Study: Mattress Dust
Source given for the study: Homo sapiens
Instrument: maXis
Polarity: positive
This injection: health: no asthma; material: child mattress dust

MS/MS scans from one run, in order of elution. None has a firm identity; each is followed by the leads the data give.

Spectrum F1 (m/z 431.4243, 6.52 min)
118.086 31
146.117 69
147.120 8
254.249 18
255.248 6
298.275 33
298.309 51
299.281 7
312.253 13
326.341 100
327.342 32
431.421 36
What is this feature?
Likely CCCCCCCCCCCCCCCCN(CCO)CCCN(CCO)CCO or a close isomer (C25H54N2O3, [M+H]+). Confidence 0.71.
Annotated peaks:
- 118.086 C5H12NO2+
- 146.117 C7H16NO2+
- 298.309 C19H40NO+
- 326.341 C21H44NO+
- 431.421 precursor
Structure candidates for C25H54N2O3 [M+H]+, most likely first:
- 0.71 CCCCCCCCCCCCCCCCN(CCO)CCCN(CCO)CCO
- 0.29 something else

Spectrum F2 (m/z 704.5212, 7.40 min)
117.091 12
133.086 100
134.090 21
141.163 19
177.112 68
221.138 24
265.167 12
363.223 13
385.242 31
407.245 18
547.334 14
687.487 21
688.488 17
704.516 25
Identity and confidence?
By mass alone: 141.163 C10H21+. Ranked ion formulas (unconfirmed): C45H70NO5+ (81% of fragment height). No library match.

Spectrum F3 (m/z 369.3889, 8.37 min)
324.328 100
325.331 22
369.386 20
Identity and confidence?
Likely Stearamidopropyl dimethylamine, CCCCCCCCCCCCCCCCCC(=O)NCCCN(C)C or a close isomer (C23H48N2O, [M+H]+). Confidence 0.80.
Annotated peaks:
- 324.328 C21H42NO+ loss of C2H7N
- 369.386 precursor
Structure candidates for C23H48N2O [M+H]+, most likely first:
- 0.80 Stearamidopropyl dimethylamine, CCCCCCCCCCCCCCCCCC(=O)NCCCN(C)C
- 0.20 something else

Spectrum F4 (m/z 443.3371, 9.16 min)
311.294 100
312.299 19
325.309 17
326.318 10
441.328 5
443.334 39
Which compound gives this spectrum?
C23H48NaO6+; most likely C23H48O6 as [M+Na]+. No structure assigned. Another ion of the same compound would help confirm this. Confidence 0.77.
Annotated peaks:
- 311.294 C20H39O2+
- 325.309 C21H41O2+
